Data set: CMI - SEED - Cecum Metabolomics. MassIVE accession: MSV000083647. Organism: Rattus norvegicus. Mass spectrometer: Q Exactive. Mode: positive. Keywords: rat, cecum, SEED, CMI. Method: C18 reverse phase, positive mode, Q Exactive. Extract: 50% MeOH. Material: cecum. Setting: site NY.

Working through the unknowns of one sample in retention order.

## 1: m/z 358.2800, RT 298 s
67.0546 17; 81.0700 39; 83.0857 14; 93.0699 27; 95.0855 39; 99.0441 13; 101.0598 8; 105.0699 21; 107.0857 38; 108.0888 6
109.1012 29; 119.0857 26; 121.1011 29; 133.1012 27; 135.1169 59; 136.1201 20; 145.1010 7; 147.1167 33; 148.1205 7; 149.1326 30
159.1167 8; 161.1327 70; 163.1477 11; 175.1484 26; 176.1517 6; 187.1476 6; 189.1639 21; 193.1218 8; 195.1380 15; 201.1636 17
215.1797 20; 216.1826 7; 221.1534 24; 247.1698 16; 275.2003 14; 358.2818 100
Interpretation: Small ions: 149.1326 C11H17+, 147.1167 C11H15+, 135.1169 C10H15+, 121.1011 C9H13+, 109.1012 C8H13+, 107.0857 C8H11+, 95.0855 C7H11+, 81.0700 C6H9+.

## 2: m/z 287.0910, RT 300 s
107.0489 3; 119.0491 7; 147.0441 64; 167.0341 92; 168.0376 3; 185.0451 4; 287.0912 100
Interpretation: [M+H]+ of C16H14O5, probably Sakuranetin, COc1cc(O)c2c(c1)OC(c1ccc(O)cc1)CC2=O. Likely class: Flavonoids. Confidence 0.74.
Candidates for C16H14O5 [M+H]+, with the chance of each: Sakuranetin, COc1cc(O)c2c(c1)OC(c1ccc(O)cc1)CC2=O: 0.74 | not listed: 0.26

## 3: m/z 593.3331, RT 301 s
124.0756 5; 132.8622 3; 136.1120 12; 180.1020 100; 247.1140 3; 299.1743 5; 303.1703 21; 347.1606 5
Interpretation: Fragments: 347.1606 C18H23N2O5+, 303.1703 C17H23N2O3+, 180.1020 C10H14NO2+, 136.1120 C9H14N+. Tentatively Urobilinogen, CCC1=C(C)C(Cc2[nH]c(Cc3[nH]c(CC4NC(=O)C(C)=C4CC)c(C)c3CCC(=O)O)c(CCC(=O)O)c2C)NC1=O (C33H44N4O6, [M+H]+). Likely class: Tetrapyrroles and derivatives. Confidence 0.59.
Candidates for C33H44N4O6 [M+H]+, with the chance of each: Urobilinogen, CCC1=C(C)C(Cc2[nH]c(Cc3[nH]c(CC4NC(=O)C(C)=C4CC)c(C)c3CCC(=O)O)c(CCC(=O)O)c2C)NC1=O: 0.59 | CCC1=C(C)C(Cc2[nH]c(Cc3[nH]c(CC4NC(=O)C(CC)=C4C)c(C)c3CCC(=O)O)c(CCC(=O)O)c2C)NC1=O: 0.08 | not listed: 0.33

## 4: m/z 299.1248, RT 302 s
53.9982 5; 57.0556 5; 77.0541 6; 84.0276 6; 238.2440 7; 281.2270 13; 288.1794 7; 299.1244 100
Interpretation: Ion formula probably C16H20NaO4+. This scan alone may not settle the call.

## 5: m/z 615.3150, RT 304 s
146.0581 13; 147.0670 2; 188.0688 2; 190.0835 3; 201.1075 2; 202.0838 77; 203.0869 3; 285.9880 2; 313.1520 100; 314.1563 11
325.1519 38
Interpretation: Assigned ions: 202.0838 C10H13NNaO2+, 146.0581 C7H9NNaO+. [M+Na]+ of C33H44N4O6, probably Urobilinogen, CCC1=C(C)C(Cc2[nH]c(Cc3[nH]c(CC4NC(=O)C(C)=C4CC)c(C)c3CCC(=O)O)c(CCC(=O)O)c2C)NC1=O. Confidence 0.73.
Candidates for C33H44N4O6 [M+Na]+, with the chance of each: Urobilinogen, CCC1=C(C)C(Cc2[nH]c(Cc3[nH]c(CC4NC(=O)C(C)=C4CC)c(C)c3CCC(=O)O)c(CCC(=O)O)c2C)NC1=O: 0.73 | CCC1=C(C)C(Cc2[nH]c(Cc3[nH]c(CC4NC(=O)C(CC)=C4C)c(C)c3CCC(=O)O)c(CCC(=O)O)c2C)NC1=O: 0.08 | not listed: 0.19

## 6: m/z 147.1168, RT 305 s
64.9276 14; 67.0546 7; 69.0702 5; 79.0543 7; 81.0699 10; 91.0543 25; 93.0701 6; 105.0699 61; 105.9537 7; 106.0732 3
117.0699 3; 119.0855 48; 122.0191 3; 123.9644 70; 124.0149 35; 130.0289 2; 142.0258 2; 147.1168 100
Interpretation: Mass differences fit C2H4 to 119.0855, C3H6 to 105.0699, C4H8 to 91.0543, C5H8 to 79.0543. Ion formula probably C11H15+. Confidence 0.89.

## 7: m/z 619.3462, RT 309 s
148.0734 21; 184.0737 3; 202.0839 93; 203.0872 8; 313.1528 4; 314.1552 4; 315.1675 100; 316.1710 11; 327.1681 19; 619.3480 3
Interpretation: [M+Na]+ of C33H48N4O6, probably Stercobilinogen, CCC1C(=O)NC(Cc2[nH]c(Cc3[nH]c(CC4NC(=O)C(C)C4CC)c(C)c3CCC(=O)O)c(CCC(=O)O)c2C)C1C. Confidence 0.77.
Candidates for C33H48N4O6 [M+Na]+, with the chance of each: Stercobilinogen, CCC1C(=O)NC(Cc2[nH]c(Cc3[nH]c(CC4NC(=O)C(C)C4CC)c(C)c3CCC(=O)O)c(CCC(=O)O)c2C)C1C: 0.77 | not listed: 0.23

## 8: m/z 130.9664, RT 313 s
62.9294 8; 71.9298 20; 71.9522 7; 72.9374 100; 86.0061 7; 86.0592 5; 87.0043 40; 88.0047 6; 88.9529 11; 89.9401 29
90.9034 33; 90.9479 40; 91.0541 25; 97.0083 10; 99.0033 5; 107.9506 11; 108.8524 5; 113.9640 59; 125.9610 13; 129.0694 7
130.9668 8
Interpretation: Likely inorganic or metal-containing ion. Confidence 0.80.

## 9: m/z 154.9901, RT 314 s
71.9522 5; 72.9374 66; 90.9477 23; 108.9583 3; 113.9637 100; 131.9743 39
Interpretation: Likely inorganic or metal-containing ion. Confidence 0.80.

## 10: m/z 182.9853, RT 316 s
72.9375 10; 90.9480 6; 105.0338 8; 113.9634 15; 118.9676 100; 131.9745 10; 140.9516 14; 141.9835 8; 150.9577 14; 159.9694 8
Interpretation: Likely inorganic or metal-containing ion. Confidence 0.80.

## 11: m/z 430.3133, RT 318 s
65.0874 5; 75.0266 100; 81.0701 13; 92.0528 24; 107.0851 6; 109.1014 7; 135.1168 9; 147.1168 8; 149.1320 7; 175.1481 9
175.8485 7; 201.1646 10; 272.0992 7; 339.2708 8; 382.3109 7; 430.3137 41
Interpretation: Ion formula probably C27H44NOS+. Possibly formed in the source. Confidence 0.79.

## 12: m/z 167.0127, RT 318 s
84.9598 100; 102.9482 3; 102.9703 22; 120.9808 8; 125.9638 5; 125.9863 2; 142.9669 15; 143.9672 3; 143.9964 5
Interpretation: Likely inorganic or metal-containing ion. Confidence 0.80.

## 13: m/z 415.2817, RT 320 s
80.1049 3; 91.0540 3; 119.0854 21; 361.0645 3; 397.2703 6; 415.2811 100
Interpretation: Mass differences fit H2O to 397.2703. Ion formula probably C24H40NaO4+. Confidence 0.90.

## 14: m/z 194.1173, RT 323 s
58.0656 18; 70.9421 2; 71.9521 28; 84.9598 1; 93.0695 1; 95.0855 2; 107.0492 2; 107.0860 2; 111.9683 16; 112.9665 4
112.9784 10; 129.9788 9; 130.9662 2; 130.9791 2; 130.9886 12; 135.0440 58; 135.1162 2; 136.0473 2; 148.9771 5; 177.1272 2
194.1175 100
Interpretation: Mass differences fit C3H9N to 135.0440. Fragment formulas: 135.0440 C8H7O2+, 58.0656 C3H8N+. Likely formula C11H16NO2 ([M]+, ion C11H16NO2+). Confidence 0.81.
Candidates for C11H16NO2 [M]+, with the chance of each: (4-carboxyphenyl)methyl-trimethylazanium, C[N+](C)(C)Cc1ccc(C(=O)O)cc1: 0.48 | (3-carboxyphenyl)methyl-trimethylazanium, C[N+](C)(C)Cc1cccc(C(=O)O)c1: 0.03 | not listed: 0.49

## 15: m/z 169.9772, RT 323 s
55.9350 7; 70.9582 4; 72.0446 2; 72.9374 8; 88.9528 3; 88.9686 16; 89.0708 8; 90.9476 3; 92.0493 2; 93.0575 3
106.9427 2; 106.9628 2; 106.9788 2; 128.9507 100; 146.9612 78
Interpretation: Likely inorganic or metal-containing ion. Confidence 0.80.

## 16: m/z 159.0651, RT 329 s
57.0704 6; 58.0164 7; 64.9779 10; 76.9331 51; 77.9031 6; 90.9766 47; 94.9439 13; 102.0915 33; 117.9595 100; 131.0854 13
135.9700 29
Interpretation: Likely inorganic or metal-containing ion. This scan alone may not settle the call. Confidence 0.78.
